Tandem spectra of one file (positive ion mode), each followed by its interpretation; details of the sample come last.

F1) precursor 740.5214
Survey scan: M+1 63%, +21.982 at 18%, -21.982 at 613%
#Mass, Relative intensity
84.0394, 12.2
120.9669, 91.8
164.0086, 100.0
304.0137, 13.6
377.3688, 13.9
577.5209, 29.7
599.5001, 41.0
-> Ion C39H76NNaO8P+, likely [M+Na]+ of C39H76NO8P; structure open. Retention time: 2091 s. CE 30.

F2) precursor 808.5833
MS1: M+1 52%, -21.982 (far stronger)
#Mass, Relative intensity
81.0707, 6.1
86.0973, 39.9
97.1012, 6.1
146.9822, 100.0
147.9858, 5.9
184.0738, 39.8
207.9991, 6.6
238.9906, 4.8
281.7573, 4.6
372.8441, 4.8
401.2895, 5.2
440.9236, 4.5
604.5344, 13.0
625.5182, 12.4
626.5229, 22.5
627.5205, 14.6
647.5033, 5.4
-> Tentative composition C44H84NNaO8P+. Retention time: 2094 s. CE 30.
Assigned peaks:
- m/z 207.9991 C3H8NNaO6P+
- m/z 146.9822 C2H5NaO4P+
- m/z 97.1012 C7H13+
- m/z 86.0973 C5H12N+
- m/z 81.0707 C6H9+

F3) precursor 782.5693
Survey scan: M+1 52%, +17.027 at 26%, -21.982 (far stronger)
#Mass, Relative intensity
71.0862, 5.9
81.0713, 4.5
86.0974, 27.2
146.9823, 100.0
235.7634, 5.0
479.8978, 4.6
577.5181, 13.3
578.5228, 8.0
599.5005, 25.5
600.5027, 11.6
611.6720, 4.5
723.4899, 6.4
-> Likely the lipid PC 34:1 (C42H82NO8P, [M+Na]+). Retention time: 2097 s. CE 30.
Assigned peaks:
- m/z 577.5181 C35H70NaO4+
- m/z 146.9823 C2H5NaO4P+
- m/z 86.0974 C5H12N+
- m/z 71.0862 C5H11+

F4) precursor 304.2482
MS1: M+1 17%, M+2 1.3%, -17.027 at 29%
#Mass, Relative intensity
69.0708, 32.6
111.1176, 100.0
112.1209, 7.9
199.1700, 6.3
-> Likely 2,2,4-Trimethyl-1,3-pentadienol diisobutyrate, CC(C)C(=O)OCC(C)(C)C(OC(=O)C(C)C)C(C)C (C16H30O4, [M+NH4]+). Class: Carboxylic acids and derivatives. Retention time: 2098 s. CE 30.
Assigned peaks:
- m/z 199.1700 C12H23O2+
- m/z 111.1176 C8H15+
- m/z 69.0708 C5H9+
Ranked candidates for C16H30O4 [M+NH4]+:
- 87% 2,2,4-Trimethyl-1,3-pentadienol diisobutyrate, CC(C)C(=O)OCC(C)(C)C(OC(=O)C(C)C)C(C)C
- 4% (3-butanoyloxy-2,2,4-trimethylpentyl) butanoate, CCCC(=O)OCC(C)(C)C(OC(=O)CCC)C(C)C
- 9% other

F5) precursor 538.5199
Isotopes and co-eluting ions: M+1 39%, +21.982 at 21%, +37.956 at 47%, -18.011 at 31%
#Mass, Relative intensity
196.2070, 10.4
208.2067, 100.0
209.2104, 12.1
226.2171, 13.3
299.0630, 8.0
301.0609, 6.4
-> Tentative formulas, best first: C34H68NO3+, score 0.89. If right, neutral C34H67NO3, [M+H]+. Assuming C34H68NO3+: assigned ions: 226.2171 C14H28NO+, 208.2067 C14H26N+, 196.2070 C13H26N+. Retention time: 2102 s. CE 30.

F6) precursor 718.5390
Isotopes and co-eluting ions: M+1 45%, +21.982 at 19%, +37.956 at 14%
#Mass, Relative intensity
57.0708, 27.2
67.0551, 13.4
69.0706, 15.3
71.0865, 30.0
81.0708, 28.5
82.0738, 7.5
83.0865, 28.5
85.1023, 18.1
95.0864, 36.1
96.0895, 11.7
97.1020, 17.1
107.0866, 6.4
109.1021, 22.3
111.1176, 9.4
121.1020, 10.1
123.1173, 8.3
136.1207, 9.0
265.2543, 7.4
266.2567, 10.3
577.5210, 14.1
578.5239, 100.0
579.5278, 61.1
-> The ion is C39H77NO8P+. Class: Glycerophospholipids. Retention time: 2109 s. CE 30.
Assigned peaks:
- m/z 577.5210 C37H69O4+
- m/z 265.2543 C18H33O+
- m/z 123.1173 C9H15+
- m/z 121.1020 C9H13+
- m/z 111.1176 C8H15+
- m/z 109.1021 C8H13+
- m/z 107.0866 C8H11+
- m/z 97.1020 C7H13+
- m/z 95.0864 C7H11+
- m/z 85.1023 C6H13+
- m/z 83.0865 C6H11+
- m/z 81.0708 C6H9+
- m/z 71.0865 C5H11+
- m/z 69.0706 C5H9+
- m/z 67.0551 C5H7+
- m/z 57.0708 C4H9+

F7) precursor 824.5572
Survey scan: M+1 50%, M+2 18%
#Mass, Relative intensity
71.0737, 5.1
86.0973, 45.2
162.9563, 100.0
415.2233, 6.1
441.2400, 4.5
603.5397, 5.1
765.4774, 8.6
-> Tentatively the lipid PC 36:2 (C44H84NO8P, [M+K]+). This ion alone may not settle the call. Retention time: 2113 s. CE 30.
Assigned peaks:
- m/z 162.9563 C2H5KO4P+
- m/z 86.0973 C5H12N+

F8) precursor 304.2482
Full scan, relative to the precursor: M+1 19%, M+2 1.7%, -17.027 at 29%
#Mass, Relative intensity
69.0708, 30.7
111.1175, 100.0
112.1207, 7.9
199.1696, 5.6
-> Likely 2,2,4-Trimethyl-1,3-pentadienol diisobutyrate, CC(C)C(=O)OCC(C)(C)C(OC(=O)C(C)C)C(C)C (C16H30O4, [M+NH4]+). Class: Carboxylic acids and derivatives. Retention time: 2115 s. CE 30.
Assigned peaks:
- m/z 199.1696 C12H23O2+
- m/z 111.1175 C8H15+
- m/z 69.0708 C5H9+
Ranked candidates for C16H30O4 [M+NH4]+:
- 87% 2,2,4-Trimethyl-1,3-pentadienol diisobutyrate, CC(C)C(=O)OCC(C)(C)C(OC(=O)C(C)C)C(C)C
- 4% (3-butanoyloxy-2,2,4-trimethylpentyl) butanoate, CCCC(=O)OCC(C)(C)C(OC(=O)CCC)C(C)C
- 9% other

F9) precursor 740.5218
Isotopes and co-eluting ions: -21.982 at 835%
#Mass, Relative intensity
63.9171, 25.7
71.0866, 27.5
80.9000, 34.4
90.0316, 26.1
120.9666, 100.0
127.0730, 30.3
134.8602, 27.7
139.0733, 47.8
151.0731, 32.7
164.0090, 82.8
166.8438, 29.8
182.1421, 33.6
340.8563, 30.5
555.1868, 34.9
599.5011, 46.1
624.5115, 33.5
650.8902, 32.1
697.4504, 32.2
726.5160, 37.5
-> Tentative composition C41H75NO8P+. This ion alone may not settle the call. Much of the strong signal is not assigned to this ion. Retention time: 2126 s. CE 30.

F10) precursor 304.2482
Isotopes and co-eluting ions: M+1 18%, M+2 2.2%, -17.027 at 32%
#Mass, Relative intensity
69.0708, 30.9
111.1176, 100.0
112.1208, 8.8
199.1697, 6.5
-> Likely 2,2,4-Trimethyl-1,3-pentadienol diisobutyrate, CC(C)C(=O)OCC(C)(C)C(OC(=O)C(C)C)C(C)C (C16H30O4, [M+NH4]+). Class: Carboxylic acids and derivatives. Retention time: 2133 s. CE 30.
Assigned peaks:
- m/z 199.1697 C12H23O2+
- m/z 111.1176 C8H15+
- m/z 69.0708 C5H9+
Ranked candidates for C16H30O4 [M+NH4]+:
- 87% 2,2,4-Trimethyl-1,3-pentadienol diisobutyrate, CC(C)C(=O)OCC(C)(C)C(OC(=O)C(C)C)C(C)C
- 4% (3-butanoyloxy-2,2,4-trimethylpentyl) butanoate, CCCC(=O)OCC(C)(C)C(OC(=O)CCC)C(C)C
- 9% other

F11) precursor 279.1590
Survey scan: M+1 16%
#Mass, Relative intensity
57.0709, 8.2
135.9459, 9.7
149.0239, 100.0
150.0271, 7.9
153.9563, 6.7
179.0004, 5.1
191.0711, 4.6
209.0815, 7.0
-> Ion C16H23O4+, likely [M+H]+ of C16H22O4; structure open. Class: Benzene and substituted derivatives. This scan alone may not settle the call. Retention time: 2135 s. CE 30.
Assigned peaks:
- m/z 209.0815 C11H13O4+ (C5H10 lost)
- m/z 191.0711 C11H11O3+ (C5H12O lost)
- m/z 149.0239 C8H5O3+
- m/z 57.0709 C4H9+
Ranked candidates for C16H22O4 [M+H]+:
- 30% Dibutyl phthalate, CCCCOC(=O)c1ccccc1C(=O)OCCCC
- 8% Diisobutyl phthalate, CC(C)COC(=O)c1ccccc1C(=O)OCC(C)C
- 62% other

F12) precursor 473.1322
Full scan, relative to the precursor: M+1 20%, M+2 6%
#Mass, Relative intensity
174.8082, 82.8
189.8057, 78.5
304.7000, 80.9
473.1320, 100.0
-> Tentative composition C21H26KN2O8+. This ion alone may not settle the call. Much of the strong signal is not assigned to this ion. Retention time: 2140 s. CE 30.

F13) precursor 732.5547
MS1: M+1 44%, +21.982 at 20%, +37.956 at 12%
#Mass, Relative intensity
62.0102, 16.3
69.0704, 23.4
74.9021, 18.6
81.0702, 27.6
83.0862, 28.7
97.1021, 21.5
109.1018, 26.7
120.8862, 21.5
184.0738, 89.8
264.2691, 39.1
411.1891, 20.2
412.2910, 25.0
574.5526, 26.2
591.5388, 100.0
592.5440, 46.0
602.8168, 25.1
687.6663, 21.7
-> The ion is C40H79NO8P+. Class: Glycerophospholipids. Retention time: 2142 s. CE 30.
Assigned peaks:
- m/z 264.2691 C18H34N+
- m/z 184.0738 C5H15NO4P+
- m/z 109.1018 C8H13+
- m/z 97.1021 C7H13+
- m/z 83.0862 C6H11+
- m/z 81.0702 C6H9+
- m/z 69.0704 C5H9+

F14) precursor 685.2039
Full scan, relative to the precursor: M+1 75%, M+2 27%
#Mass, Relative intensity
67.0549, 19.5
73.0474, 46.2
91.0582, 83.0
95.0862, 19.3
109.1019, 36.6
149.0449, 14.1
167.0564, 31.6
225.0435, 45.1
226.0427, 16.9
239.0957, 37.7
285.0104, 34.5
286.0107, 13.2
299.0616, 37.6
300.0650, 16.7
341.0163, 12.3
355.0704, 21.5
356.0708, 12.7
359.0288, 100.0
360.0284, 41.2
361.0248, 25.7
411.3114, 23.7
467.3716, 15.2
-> Likely siloxane background ion. Retention time: 2157 s. CE 30.

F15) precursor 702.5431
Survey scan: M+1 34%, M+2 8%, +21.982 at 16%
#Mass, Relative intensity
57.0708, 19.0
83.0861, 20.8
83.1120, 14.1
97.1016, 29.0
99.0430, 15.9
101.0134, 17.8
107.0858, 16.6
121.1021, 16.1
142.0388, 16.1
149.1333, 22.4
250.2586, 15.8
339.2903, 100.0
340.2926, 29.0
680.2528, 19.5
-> Ion C39H77NO7P+, likely [M+NH4]+ of C39H73O7P; structure open. Class: Glycerophospholipids. Retention time: 2159 s. CE 30.
Assigned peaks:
- m/z 339.2903 C21H39O3+
- m/z 149.1333 C11H17+
- m/z 121.1021 C9H13+
- m/z 107.0858 C8H11+
- m/z 97.1016 C7H13+
- m/z 83.0861 C6H11+
- m/z 57.0708 C4H9+

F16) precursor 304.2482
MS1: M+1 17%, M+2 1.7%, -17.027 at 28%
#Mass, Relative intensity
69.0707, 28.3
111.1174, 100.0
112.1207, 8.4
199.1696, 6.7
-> Likely 2,2,4-Trimethyl-1,3-pentadienol diisobutyrate, CC(C)C(=O)OCC(C)(C)C(OC(=O)C(C)C)C(C)C (C16H30O4, [M+NH4]+). Class: Carboxylic acids and derivatives. Retention time: 2166 s. CE 30.
Assigned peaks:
- m/z 199.1696 C12H23O2+
- m/z 111.1174 C8H15+
- m/z 69.0707 C5H9+
Ranked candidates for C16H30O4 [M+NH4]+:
- 87% 2,2,4-Trimethyl-1,3-pentadienol diisobutyrate, CC(C)C(=O)OCC(C)(C)C(OC(=O)C(C)C)C(C)C
- 4% (3-butanoyloxy-2,2,4-trimethylpentyl) butanoate, CCCC(=O)OCC(C)(C)C(OC(=O)CCC)C(C)C
- 9% other

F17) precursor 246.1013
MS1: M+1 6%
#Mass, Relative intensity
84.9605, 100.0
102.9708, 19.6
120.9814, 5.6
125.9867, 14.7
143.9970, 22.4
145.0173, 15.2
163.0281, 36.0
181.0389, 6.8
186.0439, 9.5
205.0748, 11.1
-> Reads as calcium adduct ion (CaC9H20NO4+). Retention time: 2169 s. CE 30.

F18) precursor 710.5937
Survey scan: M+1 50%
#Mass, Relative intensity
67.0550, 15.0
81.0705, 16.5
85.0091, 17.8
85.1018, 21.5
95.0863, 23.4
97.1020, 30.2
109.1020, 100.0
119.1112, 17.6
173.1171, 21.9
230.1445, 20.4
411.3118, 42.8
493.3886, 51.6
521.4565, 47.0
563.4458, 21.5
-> Unknown. Retention time: 2171 s. CE 30.

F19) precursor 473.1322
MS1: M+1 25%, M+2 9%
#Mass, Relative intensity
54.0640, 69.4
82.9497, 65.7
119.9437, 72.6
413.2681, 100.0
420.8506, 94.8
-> The ion is C21H26KN2O8+. This ion alone may not settle the call. Much of the strong signal is not assigned to this ion. Retention time: 2175 s. CE 30.

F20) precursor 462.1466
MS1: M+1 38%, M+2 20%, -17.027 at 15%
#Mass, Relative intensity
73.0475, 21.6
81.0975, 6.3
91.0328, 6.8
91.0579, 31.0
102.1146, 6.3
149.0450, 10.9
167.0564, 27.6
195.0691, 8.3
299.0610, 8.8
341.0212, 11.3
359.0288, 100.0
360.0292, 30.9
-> Likely siloxane background ion. Retention time: 2179 s. CE 30.

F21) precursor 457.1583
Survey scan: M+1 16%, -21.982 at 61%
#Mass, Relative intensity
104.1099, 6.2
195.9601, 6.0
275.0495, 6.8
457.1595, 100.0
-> The ion is C21H26N2NaO8+. This ion alone may not settle the call. Retention time: 2179 s. CE 30.

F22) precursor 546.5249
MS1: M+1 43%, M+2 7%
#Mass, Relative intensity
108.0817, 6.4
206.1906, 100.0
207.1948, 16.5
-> Tentatively the lipid Cer 36:2;O2 (C36H69NO3, [M+H-H2O]+). Retention time: 2185 s. CE 30.
Assigned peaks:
- m/z 206.1906 C14H24N+
- m/z 108.0817 C7H10N+

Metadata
Source given for the study: Reticulitermes speratus
MS platform: Q Exactive
This injection: isolate: WMC_MT552; organism: Reticulitermes speratus; tissue: Worker midgut content
